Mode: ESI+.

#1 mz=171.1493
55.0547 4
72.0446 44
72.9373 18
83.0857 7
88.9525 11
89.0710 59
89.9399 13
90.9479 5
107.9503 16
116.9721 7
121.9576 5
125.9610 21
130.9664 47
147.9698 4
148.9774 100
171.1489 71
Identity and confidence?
Tentative composition C9H19N2O+. Some main peaks are unassigned, so the spectrum may be mixed. Retention time: 354 s.

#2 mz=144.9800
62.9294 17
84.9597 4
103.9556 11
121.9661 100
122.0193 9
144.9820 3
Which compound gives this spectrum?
Reads as inorganic or metal-containing ion. Retention time: 358 s.

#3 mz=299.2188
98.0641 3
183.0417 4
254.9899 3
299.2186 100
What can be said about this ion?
Composition C15H32NaO4+; not identified further. Another ion of the same compound would help confirm this. Retention time: 351 s.

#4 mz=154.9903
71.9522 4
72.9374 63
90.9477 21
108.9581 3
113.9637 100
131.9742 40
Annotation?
Reads as inorganic or metal-containing ion. Retention time: 359 s.

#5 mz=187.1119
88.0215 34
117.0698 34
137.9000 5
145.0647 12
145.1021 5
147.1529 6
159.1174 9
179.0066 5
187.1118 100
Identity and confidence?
C13H15O+; most likely C13H14O as [M+H]+. No structure assigned. A better scan would help confirm this. Retention time: 364 s.
Peaks:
- 187.1118: C13H15O+ (precursor)
- 159.1174: C12H15+ loss of CO
- 145.1021: C11H13+ loss of C2H2O
- 145.0647: C10H9O+ loss of C3H6
- 117.0698: C9H9+ loss of C4H6O

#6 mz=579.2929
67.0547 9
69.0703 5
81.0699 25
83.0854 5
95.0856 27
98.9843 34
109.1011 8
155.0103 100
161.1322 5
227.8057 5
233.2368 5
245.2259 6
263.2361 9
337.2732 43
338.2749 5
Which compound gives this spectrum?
Tentative composition C27H48O11P+. Likely class: Glycerophospholipids. Retention time: 351 s.
Peaks:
- 337.2732: C21H37O3+
- 263.2361: C18H31O+
- 245.2259: C18H29+
- 161.1322: C12H17+
- 155.0103: C3H8O5P+
- 109.1011: C8H13+
- 98.9843: H4O4P+
- 95.0856: C7H11+
- 83.0854: C6H11+
- 81.0699: C6H9+
- 69.0703: C5H9+
- 67.0547: C5H7+

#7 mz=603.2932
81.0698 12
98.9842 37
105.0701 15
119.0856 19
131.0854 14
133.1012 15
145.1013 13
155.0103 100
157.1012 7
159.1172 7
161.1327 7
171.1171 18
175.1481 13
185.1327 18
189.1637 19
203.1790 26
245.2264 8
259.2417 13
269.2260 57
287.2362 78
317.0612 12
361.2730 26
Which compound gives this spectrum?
Tentative composition C29H48O11P+. Retention time: 353 s.
Peaks:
- 361.2730: C23H37O3+
- 287.2362: C20H31O+
- 269.2260: C20H29+
- 259.2417: C19H31+
- 245.2264: C18H29+
- 203.1790: C15H23+
- 189.1637: C14H21+
- 185.1327: C14H17+
- 175.1481: C13H19+
- 171.1171: C13H15+
- 161.1327: C12H17+
- 159.1172: C12H15+
- 157.1012: C12H13+
- 155.0103: C3H8O5P+
- 145.1013: C11H13+
- 133.1012: C10H13+
- 131.0854: C10H11+
- 119.0856: C9H11+
- 105.0701: C8H9+
- 98.9842: H4O4P+
- 81.0698: C6H9+

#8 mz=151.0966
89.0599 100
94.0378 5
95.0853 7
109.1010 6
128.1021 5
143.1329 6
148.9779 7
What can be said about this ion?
[M+H]+ of C6H14O4, probably Triethylene glycol, OCCOCCOCCO. Likely class: Organooxygen compounds. Retention time: 352 s.
Peaks:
- 89.0599: C4H9O2+ (*CCOCCO)
Candidates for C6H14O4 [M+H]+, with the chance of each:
- Triethylene glycol, OCCOCCOCCO 0.79
- something else 0.21

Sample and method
Species: Mus musculus
Instrument: Q Exactive
Study design: Male C57BL/6N mice were immunized with heat-killed Mycobacterium vaccae or vehicle, then exposed to normal light:dark cycles or chronic disruption of rhythms, followed by acute social defeat or home cage control. Plasma metabolome was profiled by LC-MS/MS on day 64.
Social defeat: yes
Material: blood plasma
Method: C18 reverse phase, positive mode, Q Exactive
Setting: chronic disruption of rhythms
Latitude and longitude as deposited: 40.10 N, 107.25 W
Strain: C57BL/6N
Time: day 64
Treatment: vehicle (borate-buffered saline)
Title: ONR Primary - plasma
Keywords: GNPS, sleep, metabolomics
